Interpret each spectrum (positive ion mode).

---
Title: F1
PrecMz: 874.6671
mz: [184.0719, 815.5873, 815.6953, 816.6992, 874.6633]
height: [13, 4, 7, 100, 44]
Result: Best ion formula, uncertain: C52H93NO7P+. Some main peaks are unassigned, so the spectrum may be mixed. RT 8.4 min.

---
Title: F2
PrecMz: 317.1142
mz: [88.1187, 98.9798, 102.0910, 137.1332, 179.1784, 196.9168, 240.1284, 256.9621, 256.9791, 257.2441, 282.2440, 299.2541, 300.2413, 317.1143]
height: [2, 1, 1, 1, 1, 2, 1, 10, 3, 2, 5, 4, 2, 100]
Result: Best ion formula, uncertain: C16H22KO4+. This ion alone may not settle the call. RT 8.4 min.

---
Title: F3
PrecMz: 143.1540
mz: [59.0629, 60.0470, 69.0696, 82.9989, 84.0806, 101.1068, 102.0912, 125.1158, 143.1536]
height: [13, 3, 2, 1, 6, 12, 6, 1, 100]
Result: Ion C8H19N2+, likely [M+H]+ of C8H18N2; structure open. RT 8.6 min.

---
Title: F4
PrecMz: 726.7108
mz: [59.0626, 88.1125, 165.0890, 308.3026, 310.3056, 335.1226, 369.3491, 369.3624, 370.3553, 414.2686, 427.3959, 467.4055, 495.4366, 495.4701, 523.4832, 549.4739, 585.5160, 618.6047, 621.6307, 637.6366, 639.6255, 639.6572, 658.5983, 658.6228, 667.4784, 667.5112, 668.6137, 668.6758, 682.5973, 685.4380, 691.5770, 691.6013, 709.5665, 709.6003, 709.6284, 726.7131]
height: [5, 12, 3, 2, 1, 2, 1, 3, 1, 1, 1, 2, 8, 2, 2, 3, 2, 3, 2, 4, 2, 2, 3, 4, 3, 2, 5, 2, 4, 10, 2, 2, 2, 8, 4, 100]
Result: Best ion formula, uncertain: C49H92NO2+. RT 8.7 min.

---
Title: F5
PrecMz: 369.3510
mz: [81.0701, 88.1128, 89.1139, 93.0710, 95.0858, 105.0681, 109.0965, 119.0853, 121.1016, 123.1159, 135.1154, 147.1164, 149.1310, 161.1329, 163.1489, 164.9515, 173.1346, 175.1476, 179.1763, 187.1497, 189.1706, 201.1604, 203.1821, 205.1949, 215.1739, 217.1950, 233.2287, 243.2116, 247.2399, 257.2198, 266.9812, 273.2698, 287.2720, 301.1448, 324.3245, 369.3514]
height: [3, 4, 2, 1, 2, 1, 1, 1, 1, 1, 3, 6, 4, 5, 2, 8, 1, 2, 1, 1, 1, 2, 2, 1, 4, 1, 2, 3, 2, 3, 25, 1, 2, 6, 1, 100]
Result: The ion is C27H45+. RT 8.8 min.

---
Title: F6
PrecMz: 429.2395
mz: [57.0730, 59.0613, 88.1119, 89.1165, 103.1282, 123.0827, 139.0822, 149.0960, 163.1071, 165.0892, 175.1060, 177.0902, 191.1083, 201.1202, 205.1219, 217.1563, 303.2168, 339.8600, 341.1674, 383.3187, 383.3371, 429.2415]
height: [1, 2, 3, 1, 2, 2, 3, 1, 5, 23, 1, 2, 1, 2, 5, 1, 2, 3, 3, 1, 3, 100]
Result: By mass alone: 163.1071 C6H15N2O3+, 88.1119 C5H14N+, 59.0613 C2H7N2+. No formula scored well. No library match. RT 8.8 min.

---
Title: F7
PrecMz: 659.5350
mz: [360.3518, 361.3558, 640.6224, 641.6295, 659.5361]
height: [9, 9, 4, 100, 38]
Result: Likely inorganic or metal-containing ion. RT 9.2 min.

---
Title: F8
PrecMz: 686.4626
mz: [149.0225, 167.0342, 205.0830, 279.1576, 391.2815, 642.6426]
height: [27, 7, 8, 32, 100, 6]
annotation: ["C8H5O3+", "C8H7O4+", null, "C16H23O4+", "C24H39O4+", null]
Result: Best ion formula, uncertain: C40H64NO8+. This ion alone may not settle the call. RT 9.3 min.

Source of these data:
Organism or sample type: Homo sapiens
This injection: material: serum; clinical group: fatty liver disease (NAFLD); time: 12 months; treatment: subcutaneous leptin; method: positive mode QTOF
Study: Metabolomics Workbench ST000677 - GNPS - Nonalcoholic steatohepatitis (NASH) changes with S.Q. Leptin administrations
